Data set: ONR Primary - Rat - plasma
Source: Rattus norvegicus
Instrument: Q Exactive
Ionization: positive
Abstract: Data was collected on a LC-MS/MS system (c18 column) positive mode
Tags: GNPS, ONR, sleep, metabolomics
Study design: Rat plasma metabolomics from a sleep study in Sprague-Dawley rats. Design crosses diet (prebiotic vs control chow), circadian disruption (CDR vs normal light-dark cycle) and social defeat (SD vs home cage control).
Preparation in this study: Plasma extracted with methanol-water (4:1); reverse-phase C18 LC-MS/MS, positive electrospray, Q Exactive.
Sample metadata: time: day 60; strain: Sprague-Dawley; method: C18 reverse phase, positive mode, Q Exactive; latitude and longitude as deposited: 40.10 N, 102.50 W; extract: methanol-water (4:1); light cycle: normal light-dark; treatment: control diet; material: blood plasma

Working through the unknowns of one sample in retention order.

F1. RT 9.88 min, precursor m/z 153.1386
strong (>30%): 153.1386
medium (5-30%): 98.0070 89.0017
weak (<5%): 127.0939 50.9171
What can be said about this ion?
The ion is C9H17N2+. Another ion of the same compound would help confirm this.

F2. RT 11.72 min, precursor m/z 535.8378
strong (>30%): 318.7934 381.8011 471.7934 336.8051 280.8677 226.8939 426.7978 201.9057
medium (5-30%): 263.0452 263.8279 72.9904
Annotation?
Likely inorganic or metal-containing ion.

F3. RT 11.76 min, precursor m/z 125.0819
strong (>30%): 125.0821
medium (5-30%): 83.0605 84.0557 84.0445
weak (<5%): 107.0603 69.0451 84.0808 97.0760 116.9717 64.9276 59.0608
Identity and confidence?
Tentative composition C5H9N4+.
Assigned peaks: 59.0608: C2H7N2+ (C3H2N2 lost) | 69.0451: C3H5N2+ (C2H4N2 lost) | 83.0605: C4H7N2+ (CH2N2 lost) | 84.0557: C3H6N3+ (C2H3N lost) | 125.0821: C5H9N4+ precursor

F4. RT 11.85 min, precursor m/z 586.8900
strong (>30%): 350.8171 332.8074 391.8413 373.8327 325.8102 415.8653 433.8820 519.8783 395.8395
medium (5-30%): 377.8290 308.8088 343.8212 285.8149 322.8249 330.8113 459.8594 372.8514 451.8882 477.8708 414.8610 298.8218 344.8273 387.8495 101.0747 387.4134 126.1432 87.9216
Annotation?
Likely inorganic or metal-containing ion.

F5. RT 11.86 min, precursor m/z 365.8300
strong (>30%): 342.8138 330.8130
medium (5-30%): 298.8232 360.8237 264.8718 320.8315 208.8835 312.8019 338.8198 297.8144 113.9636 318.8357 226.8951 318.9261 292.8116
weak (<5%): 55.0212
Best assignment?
Likely inorganic or metal-containing ion.

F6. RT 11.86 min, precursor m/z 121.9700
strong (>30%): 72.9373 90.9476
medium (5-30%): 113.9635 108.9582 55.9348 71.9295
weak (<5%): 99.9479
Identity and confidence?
Likely inorganic or metal-containing ion.

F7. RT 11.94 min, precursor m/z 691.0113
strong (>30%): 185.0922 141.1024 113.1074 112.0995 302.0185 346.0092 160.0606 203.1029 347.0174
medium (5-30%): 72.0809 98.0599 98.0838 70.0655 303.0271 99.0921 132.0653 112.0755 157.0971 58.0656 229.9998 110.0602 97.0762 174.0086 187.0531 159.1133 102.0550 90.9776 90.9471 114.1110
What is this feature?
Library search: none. Formula: undetermined.

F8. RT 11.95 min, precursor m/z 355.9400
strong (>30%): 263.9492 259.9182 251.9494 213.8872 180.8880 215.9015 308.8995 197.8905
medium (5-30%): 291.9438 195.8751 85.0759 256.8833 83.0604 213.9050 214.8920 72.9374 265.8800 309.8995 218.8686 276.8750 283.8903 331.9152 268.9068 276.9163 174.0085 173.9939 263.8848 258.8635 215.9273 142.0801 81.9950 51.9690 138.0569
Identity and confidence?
Likely inorganic or metal-containing ion.

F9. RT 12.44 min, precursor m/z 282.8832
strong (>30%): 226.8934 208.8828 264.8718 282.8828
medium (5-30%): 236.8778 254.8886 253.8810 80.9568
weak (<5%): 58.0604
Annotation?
Likely inorganic or metal-containing ion.

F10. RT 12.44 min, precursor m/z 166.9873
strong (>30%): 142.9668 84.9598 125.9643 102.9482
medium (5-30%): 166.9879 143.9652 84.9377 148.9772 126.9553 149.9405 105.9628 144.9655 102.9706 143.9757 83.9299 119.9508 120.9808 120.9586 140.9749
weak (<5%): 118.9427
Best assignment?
Likely inorganic or metal-containing ion.
